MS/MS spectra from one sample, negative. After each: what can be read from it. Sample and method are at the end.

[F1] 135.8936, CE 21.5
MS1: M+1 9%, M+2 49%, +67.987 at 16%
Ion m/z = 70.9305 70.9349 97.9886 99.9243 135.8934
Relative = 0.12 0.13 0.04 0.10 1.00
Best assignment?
Likely inorganic or metal-containing ion. (p = 0.80). Retention 219 s.

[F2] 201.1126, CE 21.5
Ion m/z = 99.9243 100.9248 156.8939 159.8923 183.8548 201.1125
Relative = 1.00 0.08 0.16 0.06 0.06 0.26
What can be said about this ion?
Likely inorganic or metal-containing ion. (p = 0.80) The spectrum may be mixed. Retention 219 s.

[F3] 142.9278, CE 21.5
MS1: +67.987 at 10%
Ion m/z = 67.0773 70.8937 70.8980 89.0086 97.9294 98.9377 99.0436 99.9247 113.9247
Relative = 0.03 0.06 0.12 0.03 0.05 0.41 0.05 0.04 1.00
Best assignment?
Likely inorganic or metal-containing ion. (p = 0.80). Retention 220 s.

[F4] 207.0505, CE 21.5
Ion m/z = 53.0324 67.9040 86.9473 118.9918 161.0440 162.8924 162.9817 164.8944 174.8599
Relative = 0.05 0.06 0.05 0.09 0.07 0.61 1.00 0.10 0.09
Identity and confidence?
Likely inorganic or metal-containing ion. (p = 0.80) The spectrum may be mixed. Retention 219 s.

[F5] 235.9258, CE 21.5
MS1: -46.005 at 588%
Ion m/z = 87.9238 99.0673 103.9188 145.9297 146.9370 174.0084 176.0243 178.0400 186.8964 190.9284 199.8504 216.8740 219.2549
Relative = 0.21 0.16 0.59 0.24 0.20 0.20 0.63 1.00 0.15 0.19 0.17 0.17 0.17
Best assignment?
Likely inorganic or metal-containing ion. (p = 0.80). Retention 219 s.

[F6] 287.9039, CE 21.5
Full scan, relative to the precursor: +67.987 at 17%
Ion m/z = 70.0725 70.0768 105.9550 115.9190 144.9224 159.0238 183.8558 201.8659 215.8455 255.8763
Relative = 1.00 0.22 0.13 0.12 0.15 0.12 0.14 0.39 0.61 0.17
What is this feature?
Likely inorganic or metal-containing ion. This scan alone may not settle the call. (p = 0.78). Retention 218 s.

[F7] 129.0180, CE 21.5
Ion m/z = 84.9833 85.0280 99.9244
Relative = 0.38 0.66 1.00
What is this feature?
Likely inorganic or metal-containing ion. This scan alone may not settle the call. (p = 0.78) The spectrum may be mixed. Retention 220 s.

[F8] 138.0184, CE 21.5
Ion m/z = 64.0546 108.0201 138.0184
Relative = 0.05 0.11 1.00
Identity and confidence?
Likely inorganic or metal-containing ion. This scan alone may not settle the call. (p = 0.78). Retention 219 s.

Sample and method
Source: Solanum lycopersicum
Mass spectrometer: Thermo Q Exactive Plus Orbitrap
Preparation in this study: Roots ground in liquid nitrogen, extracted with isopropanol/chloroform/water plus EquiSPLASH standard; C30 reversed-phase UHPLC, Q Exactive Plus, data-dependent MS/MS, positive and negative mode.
Sample: extract: isopropanol/chloroform/methanol lipid extraction; treatment: hypoxia (48 h waterlogging); material: roots; strain: Moneymaker; method: C30 reversed phase, negative mode
Title: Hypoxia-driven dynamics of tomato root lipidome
